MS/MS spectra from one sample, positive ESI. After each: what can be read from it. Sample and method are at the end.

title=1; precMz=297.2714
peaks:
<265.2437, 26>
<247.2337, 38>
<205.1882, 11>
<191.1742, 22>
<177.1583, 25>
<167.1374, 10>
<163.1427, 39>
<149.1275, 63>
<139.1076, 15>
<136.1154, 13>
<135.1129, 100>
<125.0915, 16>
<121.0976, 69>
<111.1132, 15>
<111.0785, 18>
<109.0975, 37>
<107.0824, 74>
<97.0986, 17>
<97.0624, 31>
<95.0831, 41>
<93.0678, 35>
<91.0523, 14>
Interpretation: Precursor loses CH4O to 265.2437. Retention 12.0 min.

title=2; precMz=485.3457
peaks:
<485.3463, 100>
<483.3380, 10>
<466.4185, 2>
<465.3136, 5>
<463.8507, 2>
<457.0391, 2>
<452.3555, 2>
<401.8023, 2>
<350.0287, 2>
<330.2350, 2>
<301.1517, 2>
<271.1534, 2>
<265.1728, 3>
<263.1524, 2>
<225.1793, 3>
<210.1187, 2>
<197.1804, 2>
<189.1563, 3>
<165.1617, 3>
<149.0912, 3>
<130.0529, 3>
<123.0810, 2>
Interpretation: Low-mass fragments fit 149.0912 C5H13N2O3+, 123.0810 C8H11O+. Retention 12.1 min.

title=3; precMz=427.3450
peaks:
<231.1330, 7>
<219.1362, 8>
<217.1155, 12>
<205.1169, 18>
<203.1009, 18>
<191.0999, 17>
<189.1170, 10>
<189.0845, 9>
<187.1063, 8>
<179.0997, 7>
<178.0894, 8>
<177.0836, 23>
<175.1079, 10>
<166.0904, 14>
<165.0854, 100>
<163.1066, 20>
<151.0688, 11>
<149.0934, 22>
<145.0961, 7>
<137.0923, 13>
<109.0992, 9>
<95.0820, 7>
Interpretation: Low-mass fragments fit 163.1066 C6H15N2O3+, 145.0961 C6H13N2O2+. Retention 12.2 min.

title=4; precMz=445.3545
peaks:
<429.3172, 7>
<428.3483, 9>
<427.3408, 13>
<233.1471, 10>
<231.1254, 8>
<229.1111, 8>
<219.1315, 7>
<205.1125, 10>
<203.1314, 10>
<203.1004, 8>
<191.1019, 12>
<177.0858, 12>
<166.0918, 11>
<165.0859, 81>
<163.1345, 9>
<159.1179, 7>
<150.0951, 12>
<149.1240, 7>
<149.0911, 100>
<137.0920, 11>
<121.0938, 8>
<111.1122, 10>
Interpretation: Precursor loses H2O to 427.3408. Low-mass fragments fit 149.0911 C5H13N2O3+. Retention 12.2 min.

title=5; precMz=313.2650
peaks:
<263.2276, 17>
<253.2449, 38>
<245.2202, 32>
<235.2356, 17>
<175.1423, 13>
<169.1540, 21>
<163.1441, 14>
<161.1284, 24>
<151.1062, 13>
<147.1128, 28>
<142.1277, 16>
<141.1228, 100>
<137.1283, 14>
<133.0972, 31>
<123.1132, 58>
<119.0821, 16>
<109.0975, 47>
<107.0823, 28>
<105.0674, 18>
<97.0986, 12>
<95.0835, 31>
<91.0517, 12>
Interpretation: Precursor loses C2H4O2 to 253.2449. Retention 12.3 min.

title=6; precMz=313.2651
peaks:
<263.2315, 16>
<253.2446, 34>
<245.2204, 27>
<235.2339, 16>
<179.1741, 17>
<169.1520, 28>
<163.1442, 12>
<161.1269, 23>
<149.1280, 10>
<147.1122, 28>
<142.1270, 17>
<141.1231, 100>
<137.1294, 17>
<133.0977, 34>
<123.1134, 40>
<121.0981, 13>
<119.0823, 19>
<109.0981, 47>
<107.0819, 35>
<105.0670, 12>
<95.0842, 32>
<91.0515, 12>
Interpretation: Precursor loses C2H4O2 to 253.2446. Retention 12.3 min.

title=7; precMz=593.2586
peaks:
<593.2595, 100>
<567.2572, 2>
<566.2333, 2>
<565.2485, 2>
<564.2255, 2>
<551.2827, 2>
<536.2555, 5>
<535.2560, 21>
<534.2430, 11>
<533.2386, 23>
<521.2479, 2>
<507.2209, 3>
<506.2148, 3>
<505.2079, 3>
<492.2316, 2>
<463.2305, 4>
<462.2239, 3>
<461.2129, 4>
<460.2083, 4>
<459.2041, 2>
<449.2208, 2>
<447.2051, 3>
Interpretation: Precursor loses C2H4O2 to 533.2386, C5H8O4 to 461.2129. Retention 12.3 min.

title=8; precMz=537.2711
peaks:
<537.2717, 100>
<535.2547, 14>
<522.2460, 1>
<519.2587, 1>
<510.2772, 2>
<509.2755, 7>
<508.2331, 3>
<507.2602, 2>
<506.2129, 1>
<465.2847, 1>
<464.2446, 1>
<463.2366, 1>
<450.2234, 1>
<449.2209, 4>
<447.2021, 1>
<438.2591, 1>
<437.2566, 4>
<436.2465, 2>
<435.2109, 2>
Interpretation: Precursor loses CO to 509.2755, CH2O to 507.2602. Tentative formulas, best first: C32H38N2NaO4+ (88% of fragment height). The first would be C32H38N2O4 as [M+Na]+. Under C32H38N2NaO4+: main product ions: 509.2755 C31H38N2NaO3+, 507.2602 C31H36N2NaO3+, 465.2847 C30H38N2NaO+. Retention 12.5 min.

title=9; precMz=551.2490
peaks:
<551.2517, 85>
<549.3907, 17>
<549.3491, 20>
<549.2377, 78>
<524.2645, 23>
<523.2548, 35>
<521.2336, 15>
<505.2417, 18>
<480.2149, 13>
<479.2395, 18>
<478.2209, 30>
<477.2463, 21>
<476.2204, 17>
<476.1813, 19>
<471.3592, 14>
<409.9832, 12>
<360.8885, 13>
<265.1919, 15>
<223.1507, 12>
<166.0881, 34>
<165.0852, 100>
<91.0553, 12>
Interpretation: Precursor loses CO to 523.2548, CH2O2 to 505.2417, C2H2O3 to 477.2463. Low-mass fragments fit 91.0553 C7H7+. Tentative formulas, best first: C29H35N4O7+ (65% of fragment height). Retention 12.6 min.

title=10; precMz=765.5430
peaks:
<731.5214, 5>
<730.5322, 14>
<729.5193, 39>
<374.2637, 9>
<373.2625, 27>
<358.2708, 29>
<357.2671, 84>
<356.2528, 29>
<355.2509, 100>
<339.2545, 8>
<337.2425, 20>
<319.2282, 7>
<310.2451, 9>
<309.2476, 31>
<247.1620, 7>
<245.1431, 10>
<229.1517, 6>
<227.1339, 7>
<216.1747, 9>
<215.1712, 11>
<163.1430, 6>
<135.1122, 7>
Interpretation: Precursor loses 2 H2O to 729.5193. Low-mass fragments fit 163.1430 C7H19N2O2+. Retention 12.8 min.

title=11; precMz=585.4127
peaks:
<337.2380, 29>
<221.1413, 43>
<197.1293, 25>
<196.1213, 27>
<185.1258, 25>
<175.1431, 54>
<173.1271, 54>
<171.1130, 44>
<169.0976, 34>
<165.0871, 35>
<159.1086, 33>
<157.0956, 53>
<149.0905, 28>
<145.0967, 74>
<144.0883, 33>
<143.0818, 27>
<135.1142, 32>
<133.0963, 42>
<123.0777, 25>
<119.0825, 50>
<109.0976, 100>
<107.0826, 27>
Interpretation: Low-mass fragments fit 149.0905 C5H13N2O3+, 133.0963 C5H13N2O2+. Retention 12.8 min.

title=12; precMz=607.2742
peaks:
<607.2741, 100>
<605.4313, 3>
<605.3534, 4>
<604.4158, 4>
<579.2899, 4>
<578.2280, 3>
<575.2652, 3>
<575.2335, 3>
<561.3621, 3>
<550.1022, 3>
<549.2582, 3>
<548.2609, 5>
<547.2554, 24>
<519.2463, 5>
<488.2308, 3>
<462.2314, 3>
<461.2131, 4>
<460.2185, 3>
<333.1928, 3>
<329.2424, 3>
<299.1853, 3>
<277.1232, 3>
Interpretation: Precursor loses C2H4O2 to 547.2554, C6H10O4 to 461.2131. Retention 13.2 min.

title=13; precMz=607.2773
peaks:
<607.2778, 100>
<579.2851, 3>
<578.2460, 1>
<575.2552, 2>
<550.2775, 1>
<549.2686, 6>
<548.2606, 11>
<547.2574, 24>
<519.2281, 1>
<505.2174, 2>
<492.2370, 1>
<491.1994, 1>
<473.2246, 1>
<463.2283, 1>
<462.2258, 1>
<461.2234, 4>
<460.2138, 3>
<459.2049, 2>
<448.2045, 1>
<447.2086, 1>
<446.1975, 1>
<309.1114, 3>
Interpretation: Precursor loses CO to 579.2851, C2H4O2 to 547.2574. Retention 13.2 min.

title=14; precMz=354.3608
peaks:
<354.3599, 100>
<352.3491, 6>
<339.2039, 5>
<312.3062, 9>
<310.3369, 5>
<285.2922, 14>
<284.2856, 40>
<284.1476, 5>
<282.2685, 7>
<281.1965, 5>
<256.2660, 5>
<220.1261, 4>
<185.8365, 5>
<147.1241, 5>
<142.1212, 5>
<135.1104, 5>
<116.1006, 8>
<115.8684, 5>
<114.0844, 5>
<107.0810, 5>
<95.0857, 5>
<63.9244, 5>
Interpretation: Low-mass fragments fit 147.1241 C5H15N4O+, 95.0857 C7H11+. Retention 13.9 min.

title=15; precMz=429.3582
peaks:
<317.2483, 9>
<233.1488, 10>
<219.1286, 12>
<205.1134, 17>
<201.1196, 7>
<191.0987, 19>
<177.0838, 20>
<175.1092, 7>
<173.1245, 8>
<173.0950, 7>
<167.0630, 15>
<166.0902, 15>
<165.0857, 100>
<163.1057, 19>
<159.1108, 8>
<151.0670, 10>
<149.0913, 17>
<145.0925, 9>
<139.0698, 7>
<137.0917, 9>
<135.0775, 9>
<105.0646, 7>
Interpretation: Low-mass fragments fit 105.0646 C3H9N2O2+. Retention 14.4 min.

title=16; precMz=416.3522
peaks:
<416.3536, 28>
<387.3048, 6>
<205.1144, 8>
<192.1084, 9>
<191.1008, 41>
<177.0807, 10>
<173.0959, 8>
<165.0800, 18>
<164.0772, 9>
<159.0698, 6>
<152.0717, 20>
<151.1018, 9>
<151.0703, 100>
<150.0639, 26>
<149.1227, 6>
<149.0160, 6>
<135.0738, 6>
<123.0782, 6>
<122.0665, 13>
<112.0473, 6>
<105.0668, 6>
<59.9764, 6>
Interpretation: Ion formula probably C27H46NO2+. Much of the strong signal is not assigned to this ion. Retention 14.6 min.

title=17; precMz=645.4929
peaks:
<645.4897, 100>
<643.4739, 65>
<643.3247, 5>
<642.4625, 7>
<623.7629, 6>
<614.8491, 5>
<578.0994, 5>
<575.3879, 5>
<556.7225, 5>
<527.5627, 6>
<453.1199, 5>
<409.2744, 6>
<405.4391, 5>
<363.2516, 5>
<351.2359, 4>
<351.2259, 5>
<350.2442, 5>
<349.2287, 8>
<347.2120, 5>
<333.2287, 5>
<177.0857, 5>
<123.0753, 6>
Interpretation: Tentative formulas, best first: C37H65N4O5+ (51% of fragment height). Retention 14.7 min.

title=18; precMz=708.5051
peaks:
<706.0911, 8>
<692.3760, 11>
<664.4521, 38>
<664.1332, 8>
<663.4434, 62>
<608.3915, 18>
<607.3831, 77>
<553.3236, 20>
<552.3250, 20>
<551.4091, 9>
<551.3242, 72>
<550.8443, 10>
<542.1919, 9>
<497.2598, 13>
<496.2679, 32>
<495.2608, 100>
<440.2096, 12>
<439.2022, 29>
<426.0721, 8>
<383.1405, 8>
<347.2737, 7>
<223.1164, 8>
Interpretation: Precursor loses C2H7N to 663.4434. Tentative formulas, best first: C40H70NO9+ (69% of fragment height). Retention 15.6 min.

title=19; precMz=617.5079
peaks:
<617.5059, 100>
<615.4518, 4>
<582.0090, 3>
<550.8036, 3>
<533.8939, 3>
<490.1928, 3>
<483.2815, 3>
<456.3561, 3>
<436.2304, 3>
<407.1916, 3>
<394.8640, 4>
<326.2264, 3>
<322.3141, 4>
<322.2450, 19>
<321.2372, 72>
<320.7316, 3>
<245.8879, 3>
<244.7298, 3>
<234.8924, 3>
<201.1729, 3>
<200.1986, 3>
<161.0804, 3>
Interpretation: Ion C37H70NaO5+, likely [M+Na]+ of C37H70O5; structure open. This scan alone may not settle the call. Retention 15.7 min.
Peak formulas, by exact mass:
- m/z 321.2372 C18H34NaO3+
- m/z 617.5059 C37H70NaO5+ precursor

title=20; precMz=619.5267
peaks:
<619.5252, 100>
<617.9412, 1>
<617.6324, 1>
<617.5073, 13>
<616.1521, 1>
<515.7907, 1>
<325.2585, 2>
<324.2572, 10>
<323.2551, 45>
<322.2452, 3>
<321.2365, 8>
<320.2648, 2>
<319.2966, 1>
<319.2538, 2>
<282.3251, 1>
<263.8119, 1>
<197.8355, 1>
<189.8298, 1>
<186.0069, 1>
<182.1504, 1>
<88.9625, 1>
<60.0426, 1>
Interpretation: Ion formula probably C37H72NaO5+. Retention 15.9 min.
Peak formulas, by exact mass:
- m/z 321.2365 C18H34NaO3+
- m/z 619.5252 C37H72NaO5+ precursor

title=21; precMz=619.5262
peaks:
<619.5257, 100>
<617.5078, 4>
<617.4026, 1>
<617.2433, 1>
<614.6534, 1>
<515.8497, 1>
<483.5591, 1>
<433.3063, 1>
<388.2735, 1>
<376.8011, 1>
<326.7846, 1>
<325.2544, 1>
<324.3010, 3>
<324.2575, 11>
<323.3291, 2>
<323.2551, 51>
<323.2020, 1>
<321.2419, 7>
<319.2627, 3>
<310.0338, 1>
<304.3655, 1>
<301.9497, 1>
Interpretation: Ion formula probably C37H72NaO5+. Retention 15.9 min.
Peak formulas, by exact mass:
- m/z 319.2627 C21H35O2+
- m/z 323.3291 C22H43O+
- m/z 619.5257 C37H72NaO5+ precursor

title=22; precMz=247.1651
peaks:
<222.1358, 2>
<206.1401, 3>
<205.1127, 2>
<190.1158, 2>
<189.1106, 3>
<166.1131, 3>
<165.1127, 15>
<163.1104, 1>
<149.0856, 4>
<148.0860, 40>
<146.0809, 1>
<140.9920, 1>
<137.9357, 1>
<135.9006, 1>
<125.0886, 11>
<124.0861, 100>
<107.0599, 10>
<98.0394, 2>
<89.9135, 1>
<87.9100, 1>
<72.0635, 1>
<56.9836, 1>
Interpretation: Ion formula probably C12H19N6+. Retention 16.2 min.
Peak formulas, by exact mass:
- m/z 107.0599 C6H7N2+
- m/z 124.0861 C6H10N3+
- m/z 148.0860 C8H10N3+ (C4H9N3 lost)
- m/z 165.1127 C8H13N4+ (C4H6N2 lost)

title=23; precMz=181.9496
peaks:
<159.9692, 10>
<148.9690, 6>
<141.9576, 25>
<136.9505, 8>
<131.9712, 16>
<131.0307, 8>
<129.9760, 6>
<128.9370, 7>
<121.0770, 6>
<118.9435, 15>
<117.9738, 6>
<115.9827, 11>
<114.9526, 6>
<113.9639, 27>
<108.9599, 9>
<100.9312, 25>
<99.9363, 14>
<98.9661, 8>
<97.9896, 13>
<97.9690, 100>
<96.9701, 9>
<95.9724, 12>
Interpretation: Reads as inorganic or metal-containing ion. Retention 16.6 min.

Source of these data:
Organisms in the study include: Homo sapiens, Rattus norvegicus
Mass spectrometer: maXis
Preparation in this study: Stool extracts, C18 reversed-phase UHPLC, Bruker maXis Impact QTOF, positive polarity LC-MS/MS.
Material: stool
Method: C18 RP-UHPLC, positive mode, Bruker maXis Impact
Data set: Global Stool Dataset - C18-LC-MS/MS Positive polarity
